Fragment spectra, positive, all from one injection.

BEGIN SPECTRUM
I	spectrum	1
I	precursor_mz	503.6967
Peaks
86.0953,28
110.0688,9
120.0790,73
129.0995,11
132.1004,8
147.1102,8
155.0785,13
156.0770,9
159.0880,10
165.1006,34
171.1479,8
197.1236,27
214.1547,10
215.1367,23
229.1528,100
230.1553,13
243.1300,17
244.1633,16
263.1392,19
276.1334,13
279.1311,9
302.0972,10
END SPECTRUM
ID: Fragments with one fitting formula: 147.1102 C6H15N2O2+, 86.0953 C5H12N+. Commonly read as 86.0953 (leucine or isoleucine immonium), though other structures fit. Formula: undetermined. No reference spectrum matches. It comes off at 194 s.

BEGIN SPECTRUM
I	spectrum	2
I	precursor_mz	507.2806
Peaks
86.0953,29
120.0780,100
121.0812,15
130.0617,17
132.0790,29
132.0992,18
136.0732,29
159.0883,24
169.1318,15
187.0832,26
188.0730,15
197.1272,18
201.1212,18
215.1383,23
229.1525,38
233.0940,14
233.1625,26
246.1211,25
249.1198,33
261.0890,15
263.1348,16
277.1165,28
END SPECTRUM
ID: Likely formula C25H38N4O7 ([M+H]+, ion C25H39N4O7+). It comes off at 214 s.
Assigned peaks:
- 277.1165 = C14H17N2O4+
- 263.1348 = C14H19N2O3+
- 261.0890 = C18H13O2+
- 249.1198 = C13H17N2O3+
- 246.1211 = C13H16N3O2+
- 233.1625 = C14H21N2O+
- 233.0940 = C17H13O+
- 229.1525 = C11H21N2O3+
- 215.1383 = C10H19N2O3+
- 201.1212 = C9H17N2O3+
- 197.1272 = C10H17N2O2+
- 187.0832 = C11H11N2O+
- 169.1318 = C9H17N2O+
- 132.0790 = C9H10N+
- 86.0953 = C5H12N+

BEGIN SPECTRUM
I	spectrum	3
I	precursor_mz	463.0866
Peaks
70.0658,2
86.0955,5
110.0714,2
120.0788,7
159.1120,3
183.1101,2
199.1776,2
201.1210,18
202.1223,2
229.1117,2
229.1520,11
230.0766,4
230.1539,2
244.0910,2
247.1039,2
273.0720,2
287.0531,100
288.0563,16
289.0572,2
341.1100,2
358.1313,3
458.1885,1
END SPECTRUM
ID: Mass differences fit C6H8O6 to 287.0531. Fragments with one fitting formula: 86.0955 C5H12N+. Formula: undetermined. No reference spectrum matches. It comes off at 214 s.

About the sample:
Organism: Mus musculus
MS platform: impact
Run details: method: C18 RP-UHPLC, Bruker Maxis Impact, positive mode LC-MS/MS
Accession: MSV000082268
